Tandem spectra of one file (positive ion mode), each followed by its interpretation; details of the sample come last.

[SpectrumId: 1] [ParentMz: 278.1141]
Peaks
[70.0641,261] [84.0439,190](C4H6NO+) [85.0389,503](C3H5N2O+) [95.0597,142](C5H7N2+) [107.0494,1000](C7H7O+) [146.0601,709](C9H8NO+) [163.0882,151] [191.0834,159] [219.0767,436](C11H11N2O3+ (loss of C2H5NO)) [261.0871,272](C13H13N2O4+ (loss of NH3))
END
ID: Ion C13H16N3O4+, likely [M+H]+ of C13H15N3O4; structure open. RT 268 s.
Candidates, with the chance of each: NC(=O)CC1NC(=O)C(Cc2ccc(O)cc2)NC1=O as [M+H]+ (in silico), p=0.15; CC(=O)N1CC(=O)NC(=Cc2ccc(O)cc2)C1=O as [M+NH4]+, p=0.06; none of these, p=0.79

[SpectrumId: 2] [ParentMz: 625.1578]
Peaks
[115.0408,23] [136.0623,30] [287.0752,58](C12H15O8+) [305.0845,20](C10H18NaO9+) [419.1166,290](C15H24NaO12+) [420.1209,66] [421.1193,21] [437.1234,56] [493.1175,29](C17H26NaO15+) [625.1577,1000](C22H34NaO19+ (precursor))
END
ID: [M+Na]+ of C22H34O19; a weak lead is Ribocitrin, O=C(O)CCC(CC(=O)O)(OC1OC(CO)C(OC2OC(CO)C(O)C2OC2OC(CO)C(O)C2O)C1O)C(=O)O or something close to it. Class: Organooxygen compounds. This ion alone may not settle the call. RT 238 s.

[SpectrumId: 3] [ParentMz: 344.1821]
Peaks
[70.0647,1000](C4H8N+) [72.0804,160](C4H10N+) [84.0438,41](C4H6NO+) [85.0391,46](C3H5N2O+) [86.0961,141](C5H12N+) [87.0550,39] [181.0970,57](C9H13N2O2+) [183.1115,38] [199.1077,189](C9H15N2O3+) [229.1198,93]
END
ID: [M+H]+ of C15H25N3O6; a weak lead is Pro-Glu-Val, CC(C)C(NC(=O)C(CCC(=O)O)NC(=O)C1CCCN1)C(=O)O or something close to it. RT 276 s.
Candidates for C15H25N3O6 [M+H]+, with the chance of each: Pro-Glu-Val, CC(C)C(NC(=O)C(CCC(=O)O)NC(=O)C1CCCN1)C(=O)O, p=0.43; none of these, p=0.57

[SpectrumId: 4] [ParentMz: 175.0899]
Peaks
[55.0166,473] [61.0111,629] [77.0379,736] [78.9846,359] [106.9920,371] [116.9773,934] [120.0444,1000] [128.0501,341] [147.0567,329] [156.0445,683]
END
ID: No confident match or formula. RT 259 s.

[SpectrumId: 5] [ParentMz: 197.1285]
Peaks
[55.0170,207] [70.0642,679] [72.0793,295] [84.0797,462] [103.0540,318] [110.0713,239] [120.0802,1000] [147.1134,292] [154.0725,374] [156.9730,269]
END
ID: Ion formula probably C10H17N2O2+. RT 303 s.

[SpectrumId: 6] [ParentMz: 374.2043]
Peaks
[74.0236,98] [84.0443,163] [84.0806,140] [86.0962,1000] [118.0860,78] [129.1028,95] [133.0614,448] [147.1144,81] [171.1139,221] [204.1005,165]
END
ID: Small ions: 129.1028 C6H13N2O+, 118.0860 C5H12NO2+, 86.0962 C5H12N+, 84.0806 C5H10N+, 84.0443 C4H6NO+, 74.0236 C2H4NO2+. Often a marker: 86.0962 (leucine or isoleucine immonium), 84.0443 (glutamate or glutamine fragment); isomers are possible. RT 244 s.

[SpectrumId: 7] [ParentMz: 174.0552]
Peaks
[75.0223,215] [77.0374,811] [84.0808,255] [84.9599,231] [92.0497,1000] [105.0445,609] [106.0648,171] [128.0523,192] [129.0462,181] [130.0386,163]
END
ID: Ion C10H8NO2+, likely [M+H]+ of C10H7NO2; structure open. RT 256 s.

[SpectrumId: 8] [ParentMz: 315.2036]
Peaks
[56.0491,310](C3H6N+) [70.0645,1000](C4H8N+) [74.0232,185](C2H4NO2+) [82.0650,215](C5H8N+) [84.0443,468](C4H6NO+) [84.0797,700] [86.0960,380](C5H12N+) [88.0378,367] [110.0731,175] [181.0974,212](C9H13N2O2+)
END
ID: [M+H]+ of C14H26N4O4; a weak lead is alanylprolyllysine, CC(N)C(=O)N1CCCC1C(=O)NC(CCCCN)C(=O)O or something close to it. This scan alone may not settle the call. RT 258 s.
Candidates for C14H26N4O4 [M+H]+, with the chance of each: Pro-Lys-Ala, CC(NC(=O)C(CCCCN)NC(=O)C1CCCN1)C(=O)O, p=0.11; prolylalanyllysine, CC(NC(=O)C1CCCN1)C(=O)NC(CCCCN)C(=O)O, p=0.05; alanylprolyllysine, CC(N)C(=O)N1CCCC1C(=O)NC(CCCCN)C(=O)O, p=0.04; Lys-Pro-Ala, CC(NC(=O)C1CCCN1C(=O)C(N)CCCCN)C(=O)O, p=0.04; none of these, p=0.76

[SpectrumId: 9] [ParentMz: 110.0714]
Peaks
[55.0542,120](C4H7+ (loss of CHN3)) [56.0487,297](C3H6N+ (loss of C2H2N2)) [66.0328,130] [81.0436,199] [83.0606,1000](C4H7N2+ (loss of HCN)) [92.0450,120] [93.0457,217](C5H5N2+ (loss of NH3)) [94.0417,51] [110.0706,540](C5H8N3+ (precursor))
END
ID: Ion C5H8N3+, likely [M+H]+ of C5H7N3; structure open. This scan alone may not settle the call. RT 312 s.
Candidates for C5H7N3 [M+H]+, with the chance of each: 2-(1H-imidazol-5-yl)ethenamine, NC=Cc1cnc[nH]1, p=0.06; 3,4-diaminopyridine, N=c1cc[nH]cc1N, p=0.05; 5-ethenyl-1H-imidazol-4-amine, C=Cc1[nH]cnc1N, p=0.03; none of these, p=0.86

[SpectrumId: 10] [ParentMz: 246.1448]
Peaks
[69.0692,361](C5H9+) [70.0646,749](C4H8N+) [72.0803,617](C4H10N+) [84.0443,792](C4H6NO+) [84.0803,333](C5H10N+) [86.0958,782](C5H12N+) [87.0549,493](C3H7N2O+) [141.1022,1000](C7H13N2O+) [166.0868,595](C9H12NO2+ (loss of CH8N2O2)) [187.1081,326](C8H15N2O3+ (loss of C2H5NO))
END
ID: [M+H]+ of C10H19N3O4; a weak lead is Asn-Leu, CC(C)CC(NC(=O)C(N)CC(N)=O)C(=O)O or something close to it. Class: Carboxylic acids and derivatives. RT 215 s.
Candidates for C10H19N3O4 [M+H]+, with the chance of each: Asn-Leu, CC(C)CC(NC(=O)C(N)CC(N)=O)C(=O)O, p=0.53; none of these, p=0.47

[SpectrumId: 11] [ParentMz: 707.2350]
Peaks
[70.0284,261](C3H4NO+) [84.0449,771](C4H6NO+) [85.0469,296] [102.0542,423](C4H8NO2+) [130.0504,261](C5H8NO3+) [141.0677,344] [159.0766,1000](C6H11N2O3+) [187.0703,245] [245.0769,391] [431.1355,277]
END
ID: Ion formula probably C33H36ClN8O8+. RT 226 s.

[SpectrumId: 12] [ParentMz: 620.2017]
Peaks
[69.0339,353](C4H5O+) [97.0283,916](C5H5O2+) [115.0397,419](C5H7O3+) [133.0492,1000](C5H9O4+) [134.0534,259] [171.0284,417](C7H7O5+) [189.0390,831](C7H9O6+) [207.0515,412] [247.0818,466](C10H15O7+) [265.0914,630](C10H17O8+)
END
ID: [M+NH4]+ of C22H34O19; a weak lead is Ribocitrin, O=C(O)CCC(CC(=O)O)(OC1OC(CO)C(OC2OC(CO)C(O)C2OC2OC(CO)C(O)C2O)C1O)C(=O)O or something close to it. Class: Organooxygen compounds. RT 235 s.
Candidates for C22H34O19 [M+NH4]+, with the chance of each: Ribocitrin, O=C(O)CCC(CC(=O)O)(OC1OC(CO)C(OC2OC(CO)C(O)C2OC2OC(CO)C(O)C2O)C1O)C(=O)O, p=0.43; O=C(O)CCC(CC(=O)O)(OC1OC(CO)C(OC2OC(CO)C(O)C2O)C1OC1OC(CO)C(O)C1O)C(=O)O, p=0.11; none of these, p=0.46

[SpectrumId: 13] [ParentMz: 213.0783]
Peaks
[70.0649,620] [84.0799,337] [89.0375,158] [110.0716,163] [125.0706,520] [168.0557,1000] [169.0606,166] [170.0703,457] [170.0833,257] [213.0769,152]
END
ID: Neutral losses: CH3NO to 168.0557. Small ions: 168.0557 C10H6N3+, 70.0649 C4H8N+. Often a marker: 70.0649 (proline immonium); isomers are possible. RT 210 s.

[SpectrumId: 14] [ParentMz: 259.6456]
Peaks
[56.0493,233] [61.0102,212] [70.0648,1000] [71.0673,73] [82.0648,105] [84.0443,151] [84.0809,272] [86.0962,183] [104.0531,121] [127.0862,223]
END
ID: Small ions: 56.0493 C3H6N+. RT 263 s.

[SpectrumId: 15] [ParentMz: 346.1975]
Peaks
[55.0537,96](C4H7+) [70.0642,147](C4H8N+) [72.0802,1000](C4H10N+) [74.0592,228](C3H8NO+) [86.0963,189](C5H12N+) [144.0811,112](C10H10N+) [148.0600,94](C5H10NO4+) [152.0577,107](C7H8N2O2+•) [171.1493,370](C9H19N2O+) [199.1434,93](C10H19N2O2+)
END
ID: Ion C15H28N3O6+, likely [M+H]+ of C15H27N3O6; structure open. RT 245 s.
Candidates for C15H27N3O6 [M+H]+, with the chance of each: Val-Val-Glu, CC(C)C(N)C(=O)NC(C(=O)NC(CCC(=O)O)C(=O)O)C(C)C, p=0.20; Val-Glu-Val, CC(C)C(N)C(=O)NC(CCC(=O)O)C(=O)NC(C(=O)O)C(C)C, p=0.07; Val-Asp-Ile, CCC(C)C(NC(=O)C(CC(=O)O)NC(=O)C(N)C(C)C)C(=O)O, p=0.05; none of these, p=0.68

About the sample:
Organism or sample type: Pseudomonas aeruginosa
MS platform: timsTOF Pro
Strain: isolate F2030
Material: bacterial cell pellet
Method: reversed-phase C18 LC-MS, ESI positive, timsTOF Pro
Time: grown to OD600 about 2
Medium: LB medium
Extract: methanol
Data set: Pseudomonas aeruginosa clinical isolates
Keywords: Pseudomonas aeruginosa
MassIVE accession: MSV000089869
